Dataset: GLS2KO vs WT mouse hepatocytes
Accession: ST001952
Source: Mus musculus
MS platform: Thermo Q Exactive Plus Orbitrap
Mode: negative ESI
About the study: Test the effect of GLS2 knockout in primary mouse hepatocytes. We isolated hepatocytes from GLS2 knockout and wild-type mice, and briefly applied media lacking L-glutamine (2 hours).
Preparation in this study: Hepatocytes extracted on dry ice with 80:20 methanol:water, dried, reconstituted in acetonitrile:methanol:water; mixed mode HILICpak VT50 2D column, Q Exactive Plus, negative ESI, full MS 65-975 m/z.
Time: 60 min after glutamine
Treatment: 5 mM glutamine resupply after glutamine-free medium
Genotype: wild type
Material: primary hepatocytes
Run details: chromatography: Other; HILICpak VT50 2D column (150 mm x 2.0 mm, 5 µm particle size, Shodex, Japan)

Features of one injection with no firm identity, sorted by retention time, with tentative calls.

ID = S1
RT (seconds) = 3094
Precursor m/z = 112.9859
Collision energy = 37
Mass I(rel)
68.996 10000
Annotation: Likely formula C2HF3O2 ([M-H]-, ion C2F3O2-). Likely class: Carboxylic acids and derivatives. This scan alone may not settle the call.
Peaks: 68.996 = CF3- (loss of CO2)
Ranked candidates for C2HF3O2 [M-H]-: 0.43 Trifluoroacetic acid, O=C(O)C(F)(F)F; 0.08 2,2-difluoro-2-hydroxyacetyl fluoride, O=C(F)C(O)(F)F; 0.03 3,3,4-trifluorodioxetane, FC1OOC1(F)F; 0.46 none of these

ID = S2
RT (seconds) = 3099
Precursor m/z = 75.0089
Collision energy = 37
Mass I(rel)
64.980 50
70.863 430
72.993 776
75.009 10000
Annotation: The ion is C2H3O3-. This scan alone may not settle the call.

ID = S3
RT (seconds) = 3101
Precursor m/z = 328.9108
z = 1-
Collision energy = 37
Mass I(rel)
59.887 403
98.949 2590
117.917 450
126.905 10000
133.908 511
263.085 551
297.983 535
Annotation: Likely inorganic or metal-containing ion.

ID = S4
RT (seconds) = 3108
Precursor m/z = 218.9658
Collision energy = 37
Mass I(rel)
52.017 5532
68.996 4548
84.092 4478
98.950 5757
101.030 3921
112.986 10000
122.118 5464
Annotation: Tentative composition C3H2ClF6O2-. This ion alone may not settle the call. Some main peaks are unassigned, so the spectrum may be mixed.

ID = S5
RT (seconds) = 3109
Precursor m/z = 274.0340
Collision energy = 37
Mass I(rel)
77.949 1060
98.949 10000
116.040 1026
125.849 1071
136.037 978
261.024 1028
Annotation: Likely inorganic or metal-containing ion.

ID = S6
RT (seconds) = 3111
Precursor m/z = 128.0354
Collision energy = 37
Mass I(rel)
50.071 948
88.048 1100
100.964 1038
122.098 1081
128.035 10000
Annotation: Tentative composition C5H6NO3-.

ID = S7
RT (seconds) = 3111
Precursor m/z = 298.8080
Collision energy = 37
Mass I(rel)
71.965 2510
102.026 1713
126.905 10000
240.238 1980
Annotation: Likely inorganic or metal-containing ion.

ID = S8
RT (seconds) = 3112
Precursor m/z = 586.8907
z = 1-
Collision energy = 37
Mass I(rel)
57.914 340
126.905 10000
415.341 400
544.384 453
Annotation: Likely inorganic or metal-containing ion.

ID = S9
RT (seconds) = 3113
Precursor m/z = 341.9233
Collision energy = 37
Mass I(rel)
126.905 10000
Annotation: Likely inorganic or metal-containing ion.

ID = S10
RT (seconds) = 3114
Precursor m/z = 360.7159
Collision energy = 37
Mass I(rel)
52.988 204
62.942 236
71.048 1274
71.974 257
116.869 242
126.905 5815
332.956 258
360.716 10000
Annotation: Likely inorganic or metal-containing ion.

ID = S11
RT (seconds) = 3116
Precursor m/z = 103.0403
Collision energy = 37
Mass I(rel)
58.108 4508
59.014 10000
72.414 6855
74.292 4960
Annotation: The ion is C4H7O3-. This scan alone may not settle the call.

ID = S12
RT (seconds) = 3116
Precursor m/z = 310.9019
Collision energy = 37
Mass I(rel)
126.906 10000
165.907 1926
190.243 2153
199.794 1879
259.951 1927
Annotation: Likely inorganic or metal-containing ion.

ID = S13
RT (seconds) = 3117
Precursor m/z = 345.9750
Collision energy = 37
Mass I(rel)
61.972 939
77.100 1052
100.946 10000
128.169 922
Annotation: Likely inorganic or metal-containing ion.

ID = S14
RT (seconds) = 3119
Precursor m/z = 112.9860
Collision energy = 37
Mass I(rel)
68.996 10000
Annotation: [M-H]- of C2HF3O2, probably Trifluoroacetic acid, O=C(O)C(F)(F)F. This scan alone may not settle the call.
Peaks: 68.996 = CF3- (loss of CO2)
Ranked candidates for C2HF3O2 [M-H]-: 0.77 Trifluoroacetic acid, O=C(O)C(F)(F)F; 0.23 none of these

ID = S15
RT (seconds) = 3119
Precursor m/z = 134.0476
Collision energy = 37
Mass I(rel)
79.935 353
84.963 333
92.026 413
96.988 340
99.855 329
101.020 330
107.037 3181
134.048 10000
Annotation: [M-H]- of C5H5N5; best candidate, uncertain: Adenine, Nc1nc[nH]c2ncnc1-2. Likely class: Imidazopyrimidines.
Peaks: 134.048 = precursor; 107.037 = C4H3N4- (loss of HCN); 92.026 = C4H2N3- (loss of CH2N2)
Ranked candidates for C5H5N5 [M-H]-: 0.69 Adenine, Nc1nc[nH]c2ncnc1-2; 0.04 1H-Pyrazolo[3,4-d]pyrimidin-4-amine, Nc1ncnc2[nH]ncc12; 0.03 1,6-dihydroimidazo[4,5-e][1,2,4]triazepine, C1=NNC=Nc2nc[nH]c21; 0.24 none of these
